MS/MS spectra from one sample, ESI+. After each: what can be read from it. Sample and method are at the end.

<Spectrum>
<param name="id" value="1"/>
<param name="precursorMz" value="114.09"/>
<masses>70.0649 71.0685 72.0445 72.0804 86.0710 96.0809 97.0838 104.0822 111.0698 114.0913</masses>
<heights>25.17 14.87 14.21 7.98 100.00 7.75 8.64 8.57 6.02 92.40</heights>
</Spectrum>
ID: Low-mass fragments fit 96.0809 C6H10N+, 86.0710 C3H8N3+, 72.0804 C4H10N+, 72.0445 C3H6NO+, 70.0649 C4H8N+. Often a marker: 70.0649 (proline immonium); isomers are possible. Elutes at 10.8 min.

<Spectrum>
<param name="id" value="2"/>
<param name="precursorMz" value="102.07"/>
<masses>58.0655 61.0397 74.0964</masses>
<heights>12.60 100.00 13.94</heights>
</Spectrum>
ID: Unassigned. Elutes at 10.7 min.

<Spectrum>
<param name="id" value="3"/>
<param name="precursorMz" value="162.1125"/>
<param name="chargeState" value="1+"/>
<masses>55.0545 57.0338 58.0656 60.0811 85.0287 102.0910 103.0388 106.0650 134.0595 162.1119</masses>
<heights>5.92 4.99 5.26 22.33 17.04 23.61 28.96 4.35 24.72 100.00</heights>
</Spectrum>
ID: Low-mass fragments fit 103.0388 C4H7O3+, 102.0910 C5H12NO+, 60.0811 C3H10N+, 58.0656 C3H8N+, 57.0338 C3H5O+, 55.0545 C4H7+. Elutes at 10.8 min.

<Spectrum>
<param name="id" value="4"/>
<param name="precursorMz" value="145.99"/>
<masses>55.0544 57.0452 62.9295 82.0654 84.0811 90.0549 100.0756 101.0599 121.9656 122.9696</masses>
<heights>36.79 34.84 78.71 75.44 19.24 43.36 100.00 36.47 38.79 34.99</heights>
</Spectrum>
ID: No annotation. Elutes at 10.8 min.

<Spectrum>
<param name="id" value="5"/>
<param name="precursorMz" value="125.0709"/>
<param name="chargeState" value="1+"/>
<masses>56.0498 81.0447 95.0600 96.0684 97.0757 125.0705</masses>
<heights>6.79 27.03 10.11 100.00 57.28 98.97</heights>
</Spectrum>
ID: Low-mass fragments fit 97.0757 C5H9N2+, 95.0600 C5H7N2+, 81.0447 C4H5N2+, 56.0498 C3H6N+. Elutes at 10.8 min.

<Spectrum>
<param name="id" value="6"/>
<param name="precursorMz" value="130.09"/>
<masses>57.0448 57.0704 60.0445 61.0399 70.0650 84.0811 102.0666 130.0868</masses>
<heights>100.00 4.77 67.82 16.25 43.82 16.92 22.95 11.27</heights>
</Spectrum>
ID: No confident match or formula. Elutes at 10.7 min.

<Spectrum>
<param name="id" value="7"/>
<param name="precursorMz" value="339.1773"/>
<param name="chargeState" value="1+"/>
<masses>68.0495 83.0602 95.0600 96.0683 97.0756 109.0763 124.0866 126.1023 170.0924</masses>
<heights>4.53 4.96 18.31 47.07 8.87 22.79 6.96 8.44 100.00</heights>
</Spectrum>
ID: Possibly a dimer of the ion at 170.0924. Low-mass fragments fit 170.0924 C7H12N3O2+, 126.1023 C6H12N3+, 124.0866 C6H10N3+, 109.0763 C6H9N2+, 97.0756 C5H9N2+, 95.0600 C5H7N2+. Elutes at 10.8 min.

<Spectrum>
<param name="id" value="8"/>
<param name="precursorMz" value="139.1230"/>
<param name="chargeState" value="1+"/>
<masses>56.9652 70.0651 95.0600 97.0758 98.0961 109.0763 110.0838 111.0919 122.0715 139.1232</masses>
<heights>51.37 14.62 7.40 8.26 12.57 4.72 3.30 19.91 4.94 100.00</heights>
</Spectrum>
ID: Low-mass fragments fit 111.0919 C6H11N2+, 109.0763 C6H9N2+, 98.0961 C6H12N+, 97.0758 C5H9N2+, 95.0600 C5H7N2+, 70.0651 C4H8N+. Often a marker: 70.0651 (proline immonium); isomers are possible. Elutes at 10.8 min.

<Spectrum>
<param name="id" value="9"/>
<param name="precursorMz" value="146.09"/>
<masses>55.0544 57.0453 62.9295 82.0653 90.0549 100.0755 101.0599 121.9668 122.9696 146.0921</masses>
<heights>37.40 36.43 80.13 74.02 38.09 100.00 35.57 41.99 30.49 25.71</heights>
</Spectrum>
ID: No confident match or formula. Elutes at 10.8 min.

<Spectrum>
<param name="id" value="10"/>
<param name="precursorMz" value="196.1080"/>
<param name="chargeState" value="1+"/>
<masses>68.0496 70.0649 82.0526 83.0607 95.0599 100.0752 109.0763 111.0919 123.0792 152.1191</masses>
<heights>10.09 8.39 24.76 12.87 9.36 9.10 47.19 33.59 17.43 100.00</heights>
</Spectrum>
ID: Low-mass fragments fit 111.0919 C6H11N2+, 109.0763 C6H9N2+, 100.0752 C5H10NO+, 95.0599 C5H7N2+, 83.0607 C4H7N2+, 70.0649 C4H8N+, 68.0496 C4H6N+. Elutes at 10.8 min.

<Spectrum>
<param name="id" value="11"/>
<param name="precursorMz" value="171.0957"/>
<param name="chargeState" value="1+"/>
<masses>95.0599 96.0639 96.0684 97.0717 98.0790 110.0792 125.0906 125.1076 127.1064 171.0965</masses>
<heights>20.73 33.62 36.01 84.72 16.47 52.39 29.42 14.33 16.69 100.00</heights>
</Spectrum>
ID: The ion is C7H12N3O2+. The selected precursor is its M+1 isotope peak. Elutes at 10.8 min.

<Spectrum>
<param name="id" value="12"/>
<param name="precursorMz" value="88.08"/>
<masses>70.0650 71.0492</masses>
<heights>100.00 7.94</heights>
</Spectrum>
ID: No confident match or formula. Elutes at 10.7 min.

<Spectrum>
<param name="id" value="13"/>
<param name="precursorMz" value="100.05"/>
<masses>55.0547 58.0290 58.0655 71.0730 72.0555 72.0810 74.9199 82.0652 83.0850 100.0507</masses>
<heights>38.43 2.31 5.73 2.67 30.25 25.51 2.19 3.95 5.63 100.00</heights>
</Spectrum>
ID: Low-mass fragments fit 72.0555 C2H6N3+, 58.0290 C2H4NO+. Elutes at 10.8 min.

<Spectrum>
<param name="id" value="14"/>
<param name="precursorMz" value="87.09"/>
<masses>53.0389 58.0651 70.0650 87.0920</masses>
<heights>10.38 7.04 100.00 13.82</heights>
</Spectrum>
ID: Low-mass fragments fit 70.0650 C4H8N+, 58.0651 C3H8N+. Often a marker: 70.0650 (proline immonium); isomers are possible. Elutes at 10.8 min.

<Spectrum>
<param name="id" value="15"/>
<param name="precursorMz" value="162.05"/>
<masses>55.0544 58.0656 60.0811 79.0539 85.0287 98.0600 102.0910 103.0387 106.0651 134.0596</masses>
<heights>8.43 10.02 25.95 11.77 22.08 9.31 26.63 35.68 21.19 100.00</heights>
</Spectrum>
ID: No confident match or formula. Elutes at 10.8 min.

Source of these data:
Species: Homo sapiens
Instrument: Q Exactive
Sample: clinical group: resistant hypertension patients; smoking: NonSmoker; extract: chloroform/methanol/water (1:3:1); material: urine; method: pHILIC, Q Exactive, positive mode MS/MS
Dataset: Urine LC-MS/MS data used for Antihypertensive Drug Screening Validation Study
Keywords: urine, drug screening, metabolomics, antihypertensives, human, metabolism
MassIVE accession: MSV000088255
